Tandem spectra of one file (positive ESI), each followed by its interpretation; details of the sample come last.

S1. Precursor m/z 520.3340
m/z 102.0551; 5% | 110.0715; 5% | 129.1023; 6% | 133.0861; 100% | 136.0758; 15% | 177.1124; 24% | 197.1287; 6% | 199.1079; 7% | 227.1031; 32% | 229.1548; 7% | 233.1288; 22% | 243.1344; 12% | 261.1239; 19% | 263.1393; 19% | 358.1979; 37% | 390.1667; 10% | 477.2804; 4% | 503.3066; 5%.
Likely undecaethylene glycol, OCCOCCOCCOCCOCCOCCOCCOCCOCCOCCOCCO or a close isomer (C22H46O12, [M+NH4]+). Some main peaks are unassigned, so the spectrum may be mixed. Elutes at 164 s.

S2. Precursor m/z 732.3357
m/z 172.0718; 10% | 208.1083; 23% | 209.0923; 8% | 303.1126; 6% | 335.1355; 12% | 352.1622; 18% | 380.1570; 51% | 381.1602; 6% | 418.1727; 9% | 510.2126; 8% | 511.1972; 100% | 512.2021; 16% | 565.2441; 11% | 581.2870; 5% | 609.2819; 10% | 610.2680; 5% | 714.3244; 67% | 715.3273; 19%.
Neutral losses: H2O to 714.3244. Low-mass fragments fit 172.0718 C6H10N3O3+. Formula: undetermined. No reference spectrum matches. Elutes at 87 s.

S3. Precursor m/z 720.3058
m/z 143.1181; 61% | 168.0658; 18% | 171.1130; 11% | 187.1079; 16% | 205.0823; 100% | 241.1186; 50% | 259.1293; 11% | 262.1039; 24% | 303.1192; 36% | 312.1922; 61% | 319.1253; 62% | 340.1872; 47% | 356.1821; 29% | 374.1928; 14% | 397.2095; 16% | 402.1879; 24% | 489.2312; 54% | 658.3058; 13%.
Low-mass fragments fit 171.1130 C8H15N2O2+, 168.0658 C8H10NO3+, 143.1181 C7H15N2O+. Formula: undetermined. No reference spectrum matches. Elutes at 86 s.

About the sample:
Species: Lysinibacillus sp. BK089
MS platform: Q Exactive
Study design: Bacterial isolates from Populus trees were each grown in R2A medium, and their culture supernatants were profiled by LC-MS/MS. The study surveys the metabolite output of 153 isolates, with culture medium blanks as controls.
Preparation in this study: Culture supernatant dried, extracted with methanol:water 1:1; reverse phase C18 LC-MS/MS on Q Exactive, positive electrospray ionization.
Medium: R2A
Strain: Lysinibacillus sp. BK089
Method: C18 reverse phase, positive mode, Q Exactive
Extract: methanol-water (1:1)
Material: culture supernatant
Dataset: Populus trees 153 microbial isolates
